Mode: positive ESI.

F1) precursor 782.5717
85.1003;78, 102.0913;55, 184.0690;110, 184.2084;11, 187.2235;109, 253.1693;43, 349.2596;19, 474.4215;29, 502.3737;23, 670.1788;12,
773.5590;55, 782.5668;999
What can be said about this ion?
Ion formula probably C44H81NO8P+. Retention time: 10.6 min.

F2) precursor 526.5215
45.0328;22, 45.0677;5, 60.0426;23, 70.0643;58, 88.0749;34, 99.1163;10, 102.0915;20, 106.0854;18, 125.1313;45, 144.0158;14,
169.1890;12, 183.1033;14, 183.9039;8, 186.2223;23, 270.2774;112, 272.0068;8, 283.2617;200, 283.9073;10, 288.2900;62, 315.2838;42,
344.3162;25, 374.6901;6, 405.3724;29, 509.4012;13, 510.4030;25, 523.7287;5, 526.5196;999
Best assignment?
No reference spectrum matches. No confident formula. Low-mass fragments fit 125.1313 C9H17+, 106.0854 C4H12NO2+, 102.0915 C5H12NO+, 99.1163 C7H15+, 88.0749 C4H10NO+, 70.0643 C4H8N+, 45.0328 C2H5O+. Possible markers: 70.0643 (proline immonium). Retention time: 10.6 min.

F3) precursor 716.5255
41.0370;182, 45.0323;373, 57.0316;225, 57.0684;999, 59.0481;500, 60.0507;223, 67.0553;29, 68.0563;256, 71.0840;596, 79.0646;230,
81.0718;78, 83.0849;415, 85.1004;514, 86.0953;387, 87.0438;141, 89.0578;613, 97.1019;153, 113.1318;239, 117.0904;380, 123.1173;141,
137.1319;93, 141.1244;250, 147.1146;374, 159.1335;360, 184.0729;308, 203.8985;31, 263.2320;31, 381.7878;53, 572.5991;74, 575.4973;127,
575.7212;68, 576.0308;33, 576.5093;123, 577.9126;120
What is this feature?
Ion formula probably C39H75NO8P+. Much of the strong signal is not assigned to this ion. Retention time: 10.6 min.

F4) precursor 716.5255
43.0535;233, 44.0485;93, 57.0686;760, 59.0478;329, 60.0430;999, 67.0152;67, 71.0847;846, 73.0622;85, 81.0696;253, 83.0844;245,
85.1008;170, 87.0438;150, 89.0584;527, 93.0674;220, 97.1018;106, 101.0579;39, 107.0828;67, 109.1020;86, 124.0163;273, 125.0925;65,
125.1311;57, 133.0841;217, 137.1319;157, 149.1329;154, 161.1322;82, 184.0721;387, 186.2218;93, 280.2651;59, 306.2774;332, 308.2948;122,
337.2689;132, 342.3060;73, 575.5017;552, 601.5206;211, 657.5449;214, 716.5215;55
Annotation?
The ion is C39H75NO8P+. Likely class: Glycerophospholipids. Confidence 0.96. Retention time: 10.6 min.
Peak assignments: 43.0535 C3H7+; 44.0485 C2H6N+; 57.0686 C4H9+; 59.0478 C3H7O+; 71.0847 C5H11+; 81.0696 C6H9+; 83.0844 C6H11+; 85.1008 C6H13+; 87.0438 C4H7O2+; 125.1311 C9H17+; 137.1319 C10H17+; 161.1322 C12H17+; 184.0721 C5H15NO4P+; 306.2774 C20H36NO+; 575.5017 C37H67O4+; 716.5215 C39H75NO8P+ (precursor)

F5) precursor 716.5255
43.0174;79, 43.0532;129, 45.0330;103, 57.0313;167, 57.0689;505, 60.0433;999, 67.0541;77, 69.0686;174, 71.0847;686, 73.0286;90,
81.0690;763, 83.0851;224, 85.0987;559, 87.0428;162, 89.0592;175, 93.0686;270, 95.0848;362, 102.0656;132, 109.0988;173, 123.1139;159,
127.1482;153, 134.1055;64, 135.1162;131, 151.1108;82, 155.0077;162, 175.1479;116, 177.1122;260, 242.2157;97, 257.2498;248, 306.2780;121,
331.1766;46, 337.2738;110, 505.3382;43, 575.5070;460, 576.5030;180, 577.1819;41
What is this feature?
Probably PE 34:2, C39H74NO8P, as [M+H]+. Confidence 0.74. Retention time: 10.6 min.
Peak assignments: 43.0174 C2H3O+; 43.0532 C3H7+; 45.0330 C2H5O+; 57.0689 C4H9+; 60.0433 C2H6NO+; 67.0541 C5H7+; 69.0686 C5H9+; 71.0847 C5H11+; 73.0286 C3H5O2+; 81.0690 C6H9+; 83.0851 C6H11+; 87.0428 C4H7O2+; 93.0686 C7H9+; 95.0848 C7H11+; 127.1482 C9H19+; 135.1162 C10H15+; 151.1108 C10H15O+; 175.1479 C13H19+; 306.2780 C20H36NO+; 337.2738 C24H35N+•

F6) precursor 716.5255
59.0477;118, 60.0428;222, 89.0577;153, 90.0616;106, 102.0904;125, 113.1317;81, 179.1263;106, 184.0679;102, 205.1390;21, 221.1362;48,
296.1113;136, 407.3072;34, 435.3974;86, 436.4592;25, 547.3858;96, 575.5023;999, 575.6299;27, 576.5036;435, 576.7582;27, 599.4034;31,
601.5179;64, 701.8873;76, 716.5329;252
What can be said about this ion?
The ion is C39H75NO8P+. Retention time: 10.6 min.

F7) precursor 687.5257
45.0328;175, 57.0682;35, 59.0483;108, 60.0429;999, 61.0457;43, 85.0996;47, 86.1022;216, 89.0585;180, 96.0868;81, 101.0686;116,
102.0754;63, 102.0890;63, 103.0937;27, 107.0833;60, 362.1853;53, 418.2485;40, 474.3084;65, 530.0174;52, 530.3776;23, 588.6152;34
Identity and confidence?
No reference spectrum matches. No confident formula. Low-mass fragments fit 89.0585 C4H9O2+, 59.0483 C3H7O+, 45.0328 C2H5O+. Possible markers: 89.0585 (polyethylene glycol unit). Retention time: 10.7 min.

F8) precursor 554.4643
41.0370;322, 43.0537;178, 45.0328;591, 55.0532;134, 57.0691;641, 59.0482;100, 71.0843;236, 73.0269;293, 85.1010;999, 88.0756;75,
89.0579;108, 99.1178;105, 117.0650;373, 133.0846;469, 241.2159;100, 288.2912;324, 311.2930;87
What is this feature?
Ion formula probably C29H64NO8+. Confidence 0.51. Retention time: 10.7 min.
Peak assignments: 43.0537 C3H7+; 45.0328 C2H5O+; 55.0532 C4H7+; 57.0691 C4H9+; 59.0482 C3H7O+; 71.0843 C5H11+; 85.1010 C6H13+; 241.2159 C15H29O2+
Possible structures for C29H60O8 [M+NH4]+ (probability): CCCCCCCCCCCCCCCOCCOCCOCCOCCOCCOCCOCCO: 0.29; not listed: 0.71

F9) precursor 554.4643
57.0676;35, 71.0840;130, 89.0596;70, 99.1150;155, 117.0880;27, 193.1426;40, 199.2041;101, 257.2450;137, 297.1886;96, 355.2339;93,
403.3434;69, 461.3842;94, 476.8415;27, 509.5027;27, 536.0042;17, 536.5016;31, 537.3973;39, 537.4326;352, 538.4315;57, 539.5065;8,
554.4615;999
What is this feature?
C29H64NO8+; most likely C29H60O8 as [M+NH4]+. No structure assigned. Likely class: Organooxygen compounds. A better scan would help confirm this. Confidence 0.72. Retention time: 10.6 min.
Peak assignments: 193.1426 C9H21O4+; 199.2041 C13H27O+; 257.2450 C16H33O2+; 297.1886 C13H29O7+; 537.4326 C29H61O8+ loss of NH3; 554.4615 C29H64NO8+ (precursor)
Possible structures for C29H60O8 [M+NH4]+ (probability): CCCCCCCCCCCCCCCOCCOCCOCCOCCOCCOCCOCCO: 0.14; CCCCCCCCCCCCOCCOCCOCCOCCOCCCCCOCCOCCO: 0.05; CCCCCCCCCCCCCOCC(C)OCC(C)OCCOCCOCCOCCOCCO: 0.04; CCCCCCCCCCCCCCOCC(C)OCCOCCOCCOCCOCCOCCO: 0.03; not listed: 0.74

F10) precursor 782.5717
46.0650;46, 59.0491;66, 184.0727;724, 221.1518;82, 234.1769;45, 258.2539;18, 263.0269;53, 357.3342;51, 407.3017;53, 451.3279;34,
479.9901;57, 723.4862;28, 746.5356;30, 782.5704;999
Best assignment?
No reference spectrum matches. No confident formula. Low-mass fragments fit 59.0491 C3H7O+, 46.0650 C2H8N+. Retention time: 10.6 min.

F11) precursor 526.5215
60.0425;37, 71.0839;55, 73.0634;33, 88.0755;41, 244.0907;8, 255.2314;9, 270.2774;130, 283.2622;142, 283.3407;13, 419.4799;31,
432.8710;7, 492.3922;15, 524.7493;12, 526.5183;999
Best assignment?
Ion formula probably C33H68NO3+. Confidence 0.83. Retention time: 10.7 min.
Peak assignments: 73.0634 C4H9O+; 88.0755 C4H10NO+; 255.2314 C16H31O2+; 270.2774 C17H36NO+; 283.2622 C18H35O2+; 526.5183 C33H68NO3+ (precursor)

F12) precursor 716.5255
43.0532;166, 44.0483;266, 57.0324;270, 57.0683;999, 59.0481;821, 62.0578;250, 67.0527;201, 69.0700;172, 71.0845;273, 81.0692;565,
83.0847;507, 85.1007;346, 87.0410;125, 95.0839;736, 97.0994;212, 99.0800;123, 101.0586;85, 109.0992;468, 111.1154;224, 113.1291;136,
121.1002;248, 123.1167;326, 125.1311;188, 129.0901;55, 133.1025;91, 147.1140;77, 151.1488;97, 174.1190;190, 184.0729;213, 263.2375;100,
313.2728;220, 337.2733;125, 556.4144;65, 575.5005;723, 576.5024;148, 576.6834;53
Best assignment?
The ion is C39H75NO8P+. Likely class: Glycerophospholipids. Confidence 0.98. Retention time: 10.5 min.
Peak assignments: 43.0532 C3H7+; 44.0483 C2H6N+; 57.0324 C3H5O+; 59.0481 C3H7O+; 69.0700 C5H9+; 71.0845 C5H11+; 81.0692 C6H9+; 83.0847 C6H11+; 85.1007 C6H13+; 99.0800 C6H11O+; 101.0586 C5H9O2+; 111.1154 C8H15+; 121.1002 C9H13+; 123.1167 C9H15+; 125.1311 C9H17+; 129.0901 C7H13O2+; 184.0729 C5H15NO4P+; 313.2728 C19H37O3+; 337.2733 C21H37O3+; 575.5005 C37H67O4+

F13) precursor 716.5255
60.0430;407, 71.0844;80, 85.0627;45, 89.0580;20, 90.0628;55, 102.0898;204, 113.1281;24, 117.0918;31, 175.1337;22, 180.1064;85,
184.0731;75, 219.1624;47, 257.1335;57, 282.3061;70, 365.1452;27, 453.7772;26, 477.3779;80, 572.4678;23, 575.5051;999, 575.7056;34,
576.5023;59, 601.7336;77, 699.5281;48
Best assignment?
The ion is C39H75NO8P+. Retention time: 10.6 min.

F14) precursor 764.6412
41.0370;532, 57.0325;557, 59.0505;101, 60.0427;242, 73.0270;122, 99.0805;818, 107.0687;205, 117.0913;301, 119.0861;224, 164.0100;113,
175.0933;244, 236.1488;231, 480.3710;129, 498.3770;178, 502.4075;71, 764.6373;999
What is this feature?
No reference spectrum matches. No confident formula. Low-mass fragments fit 99.0805 C6H11O+, 57.0325 C3H5O+. Retention time: 10.5 min.

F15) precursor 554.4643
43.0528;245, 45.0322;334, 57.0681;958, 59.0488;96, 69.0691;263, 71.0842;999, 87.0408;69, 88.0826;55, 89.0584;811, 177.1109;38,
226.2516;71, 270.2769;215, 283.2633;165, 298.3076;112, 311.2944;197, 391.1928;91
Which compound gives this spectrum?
Ion formula probably C29H64NO8+. Likely class: Organooxygen compounds. Confidence 0.77. Retention time: 10.6 min.
Peak assignments: 59.0488 C3H7O+; 69.0691 C5H9+; 71.0842 C5H11+; 226.2516 C15H32N+; 270.2769 C17H36NO+; 298.3076 C19H40NO+

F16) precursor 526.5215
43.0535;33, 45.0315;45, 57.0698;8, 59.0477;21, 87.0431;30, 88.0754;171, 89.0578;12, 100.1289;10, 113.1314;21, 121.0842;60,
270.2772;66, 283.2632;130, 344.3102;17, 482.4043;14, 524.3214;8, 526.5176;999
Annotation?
Ion formula probably C33H68NO3+. Confidence 0.83. Retention time: 10.5 min.
Peak assignments: 43.0535 C3H7+; 57.0698 C4H9+; 87.0431 C4H7O2+; 88.0754 C4H10NO+; 113.1314 C8H17+; 270.2772 C17H36NO+; 526.5176 C33H68NO3+ (precursor)

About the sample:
Species: Aspergillus christenseniae
Acquired on: 6545 Q-TOF LC/MS
Strain: IBT 22043
Medium: malt extract autolysate agar
Setting: agar plate screening
Project: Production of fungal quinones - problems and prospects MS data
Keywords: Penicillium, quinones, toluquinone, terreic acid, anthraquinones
